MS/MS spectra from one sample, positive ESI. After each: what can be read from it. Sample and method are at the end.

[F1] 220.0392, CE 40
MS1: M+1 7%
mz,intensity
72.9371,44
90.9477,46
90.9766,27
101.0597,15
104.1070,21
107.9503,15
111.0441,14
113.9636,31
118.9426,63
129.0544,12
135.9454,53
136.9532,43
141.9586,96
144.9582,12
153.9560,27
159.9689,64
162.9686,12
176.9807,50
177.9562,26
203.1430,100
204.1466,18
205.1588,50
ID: Likely inorganic or metal-containing ion. Estimated probability 0.80. RT = 3.5 min

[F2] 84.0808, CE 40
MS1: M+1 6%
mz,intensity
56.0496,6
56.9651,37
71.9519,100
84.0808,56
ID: Tentative composition C5H10N+. May be an in-source fragment. Much of the strong signal is not assigned to this ion. RT = 3.5 min

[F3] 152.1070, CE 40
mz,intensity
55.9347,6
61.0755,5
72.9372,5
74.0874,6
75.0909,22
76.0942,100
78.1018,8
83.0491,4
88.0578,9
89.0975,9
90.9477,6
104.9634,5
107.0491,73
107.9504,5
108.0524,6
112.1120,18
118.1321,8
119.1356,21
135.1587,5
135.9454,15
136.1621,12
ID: Tentative composition C9H14NO+. Much of the strong signal is not assigned to this ion. The spectrum may be mixed. RT = 3.5 min

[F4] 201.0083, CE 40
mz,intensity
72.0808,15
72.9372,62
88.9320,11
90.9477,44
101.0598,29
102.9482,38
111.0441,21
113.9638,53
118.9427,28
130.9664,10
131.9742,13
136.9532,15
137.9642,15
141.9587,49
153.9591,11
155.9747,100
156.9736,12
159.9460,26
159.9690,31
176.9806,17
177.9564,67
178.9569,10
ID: Likely inorganic or metal-containing ion. Estimated probability 0.80. The spectrum may be mixed. RT = 3.6 min

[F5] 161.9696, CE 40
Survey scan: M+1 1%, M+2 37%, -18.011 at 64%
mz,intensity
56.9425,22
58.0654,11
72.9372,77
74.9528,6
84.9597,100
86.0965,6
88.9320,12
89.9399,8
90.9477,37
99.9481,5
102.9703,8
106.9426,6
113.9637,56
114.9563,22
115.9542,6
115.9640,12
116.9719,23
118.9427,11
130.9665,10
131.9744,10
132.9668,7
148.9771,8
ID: Likely inorganic or metal-containing ion. Estimated probability 0.80. RT = 3.6 min

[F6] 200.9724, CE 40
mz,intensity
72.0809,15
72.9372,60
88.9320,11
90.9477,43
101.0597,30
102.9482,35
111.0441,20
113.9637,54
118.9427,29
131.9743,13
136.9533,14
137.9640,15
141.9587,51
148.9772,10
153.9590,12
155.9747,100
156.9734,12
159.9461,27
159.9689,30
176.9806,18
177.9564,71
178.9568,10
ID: Likely inorganic or metal-containing ion. Estimated probability 0.80. The spectrum may be mixed. RT = 3.6 min

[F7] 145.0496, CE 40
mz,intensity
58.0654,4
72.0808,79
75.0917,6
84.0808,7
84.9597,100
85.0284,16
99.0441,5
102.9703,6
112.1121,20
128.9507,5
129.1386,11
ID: Tentative composition C6H9O4+. Much of the strong signal is not assigned to this ion. The spectrum may be mixed. RT = 3.6 min

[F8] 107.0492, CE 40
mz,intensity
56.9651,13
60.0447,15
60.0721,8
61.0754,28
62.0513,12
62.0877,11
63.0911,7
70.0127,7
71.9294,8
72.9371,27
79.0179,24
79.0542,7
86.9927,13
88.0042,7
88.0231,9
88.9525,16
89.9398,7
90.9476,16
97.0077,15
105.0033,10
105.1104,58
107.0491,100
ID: Tentative composition C7H7O+. May be an in-source fragment. Much of the strong signal is not assigned to this ion. The spectrum may be mixed. RT = 3.6 min

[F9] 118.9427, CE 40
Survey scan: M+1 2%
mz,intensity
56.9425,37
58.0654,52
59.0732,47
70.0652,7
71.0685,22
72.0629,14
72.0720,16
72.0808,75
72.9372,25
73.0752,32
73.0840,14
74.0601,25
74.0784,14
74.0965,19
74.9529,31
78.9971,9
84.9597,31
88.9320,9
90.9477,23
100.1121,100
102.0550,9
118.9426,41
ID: Precursor loses CO to 90.9477, CO2 to 74.9529, CH2O2 to 72.9372. No confident formula. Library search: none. RT = 3.6 min

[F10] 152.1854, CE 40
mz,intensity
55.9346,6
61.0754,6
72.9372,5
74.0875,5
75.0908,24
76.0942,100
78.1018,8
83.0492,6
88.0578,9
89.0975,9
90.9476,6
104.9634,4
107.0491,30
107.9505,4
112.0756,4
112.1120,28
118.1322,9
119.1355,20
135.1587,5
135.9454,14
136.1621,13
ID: No confident formula. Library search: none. The spectrum may be mixed. RT = 3.6 min

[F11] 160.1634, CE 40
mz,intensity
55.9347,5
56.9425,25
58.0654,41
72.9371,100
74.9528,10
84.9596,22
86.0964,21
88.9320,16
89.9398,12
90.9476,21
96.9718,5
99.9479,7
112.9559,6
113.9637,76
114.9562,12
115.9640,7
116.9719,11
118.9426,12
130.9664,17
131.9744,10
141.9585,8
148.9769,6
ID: No confident formula. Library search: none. The spectrum may be mixed. RT = 3.6 min

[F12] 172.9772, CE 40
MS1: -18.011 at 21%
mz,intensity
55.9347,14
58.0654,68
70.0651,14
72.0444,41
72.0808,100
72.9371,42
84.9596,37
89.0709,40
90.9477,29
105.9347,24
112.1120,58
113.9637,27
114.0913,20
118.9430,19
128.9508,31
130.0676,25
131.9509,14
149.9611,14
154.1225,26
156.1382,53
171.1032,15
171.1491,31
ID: No confident formula. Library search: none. RT = 3.6 min

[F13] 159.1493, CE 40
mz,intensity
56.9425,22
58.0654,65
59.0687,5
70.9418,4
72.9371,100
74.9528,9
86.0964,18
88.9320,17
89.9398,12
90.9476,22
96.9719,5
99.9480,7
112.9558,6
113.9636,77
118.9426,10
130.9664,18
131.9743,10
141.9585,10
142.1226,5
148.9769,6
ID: By mass alone: 142.1226 C8H16NO+, 86.0964 C5H12N+, 58.0654 C3H8N+. Often a marker: 86.0964 (leucine or isoleucine immonium); isomers are possible. No confident formula. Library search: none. The spectrum may be mixed. RT = 3.6 min

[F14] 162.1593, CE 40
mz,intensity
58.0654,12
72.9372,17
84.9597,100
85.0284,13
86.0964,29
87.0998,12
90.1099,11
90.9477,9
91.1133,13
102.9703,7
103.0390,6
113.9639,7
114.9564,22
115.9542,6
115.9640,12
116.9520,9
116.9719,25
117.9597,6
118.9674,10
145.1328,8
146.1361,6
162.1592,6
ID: By mass alone: 86.0964 C5H12N+, 58.0654 C3H8N+. Often a marker: 86.0964 (leucine or isoleucine immonium); isomers are possible. No confident formula. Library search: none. The spectrum may be mixed. RT = 3.6 min

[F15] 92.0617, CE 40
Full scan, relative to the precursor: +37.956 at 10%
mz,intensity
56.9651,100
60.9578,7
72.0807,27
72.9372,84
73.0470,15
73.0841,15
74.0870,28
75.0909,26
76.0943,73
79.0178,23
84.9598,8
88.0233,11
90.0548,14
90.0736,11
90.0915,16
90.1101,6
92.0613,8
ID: Tentative composition C3H8NO2+. The selected precursor is its M+2 isotope peak. RT = 3.6 min

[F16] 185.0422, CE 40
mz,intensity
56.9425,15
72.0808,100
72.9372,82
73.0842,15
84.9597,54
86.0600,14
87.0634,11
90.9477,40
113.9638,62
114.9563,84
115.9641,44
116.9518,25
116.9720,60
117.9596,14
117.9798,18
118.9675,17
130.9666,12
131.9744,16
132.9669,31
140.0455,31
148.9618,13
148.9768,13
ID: By mass alone: 140.0455 C5H6N3O2+. No confident formula. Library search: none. The spectrum may be mixed. RT = 3.6 min

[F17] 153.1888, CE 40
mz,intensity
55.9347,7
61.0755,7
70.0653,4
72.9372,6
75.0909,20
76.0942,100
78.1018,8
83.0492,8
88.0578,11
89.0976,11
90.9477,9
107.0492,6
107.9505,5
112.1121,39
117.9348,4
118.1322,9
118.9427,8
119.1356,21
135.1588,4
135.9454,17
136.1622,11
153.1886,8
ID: Precursor loses NH3 to 136.1622. No confident formula. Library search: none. RT = 3.6 min

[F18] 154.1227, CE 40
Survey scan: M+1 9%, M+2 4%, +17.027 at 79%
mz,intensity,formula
58.0654,100,C3H8N+
76.0942,30,
83.0491,11,C5H7O+
112.1121,11,C7H14N+
119.1355,6,
135.9454,5,
ID: C9H16NO+; most likely C9H15NO as [M+H]+. No structure assigned. Estimated probability 0.83. RT = 3.6 min

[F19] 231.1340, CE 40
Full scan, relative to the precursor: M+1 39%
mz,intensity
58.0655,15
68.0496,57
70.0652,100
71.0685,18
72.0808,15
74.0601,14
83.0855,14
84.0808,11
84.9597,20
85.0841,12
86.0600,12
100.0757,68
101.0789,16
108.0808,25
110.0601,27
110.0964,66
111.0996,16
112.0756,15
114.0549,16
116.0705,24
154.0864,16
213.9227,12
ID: By mass alone: 154.0864 C8H12NO2+, 116.0705 C5H10NO2+, 114.0549 C5H8NO2+, 112.0756 C6H10NO+, 110.0964 C7H12N+, 110.0601 C6H8NO+, 108.0808 C7H10N+, 100.0757 C5H10NO+, 86.0600 C4H8NO+, 84.0808 C5H10N+, 83.0855 C6H11+, 74.0601 C3H8NO+, 72.0808 C4H10N+, 70.0652 C4H8N+, 68.0496 C4H6N+, 58.0655 C3H8N+. Often a marker: 70.0652 (proline immonium); isomers are possible. No confident formula. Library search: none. RT = 3.6 min

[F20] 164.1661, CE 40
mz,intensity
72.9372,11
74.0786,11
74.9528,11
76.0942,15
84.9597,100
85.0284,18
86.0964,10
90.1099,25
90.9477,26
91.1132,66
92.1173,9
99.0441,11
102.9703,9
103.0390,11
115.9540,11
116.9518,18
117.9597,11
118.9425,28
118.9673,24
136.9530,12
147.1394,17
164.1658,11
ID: No confident formula. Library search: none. The spectrum may be mixed. RT = 3.6 min

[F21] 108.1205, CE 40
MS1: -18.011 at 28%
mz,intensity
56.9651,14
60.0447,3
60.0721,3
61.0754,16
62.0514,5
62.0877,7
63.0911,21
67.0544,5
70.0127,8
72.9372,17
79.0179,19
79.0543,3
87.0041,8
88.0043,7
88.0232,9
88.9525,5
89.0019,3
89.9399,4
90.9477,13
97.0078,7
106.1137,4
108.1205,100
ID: No confident formula. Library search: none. RT = 3.6 min

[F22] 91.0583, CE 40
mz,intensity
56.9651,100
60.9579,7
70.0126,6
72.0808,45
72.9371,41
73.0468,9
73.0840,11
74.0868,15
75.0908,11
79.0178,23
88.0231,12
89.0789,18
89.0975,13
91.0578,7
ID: Tentative composition C3H8NO2+. The selected precursor is its M+1 isotope peak. The spectrum may be mixed. RT = 3.7 min

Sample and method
Sample origin: Caenorhabditis elegans
Extract: Unfractionated
Treatment: heat shock
Method: positive mode
Project: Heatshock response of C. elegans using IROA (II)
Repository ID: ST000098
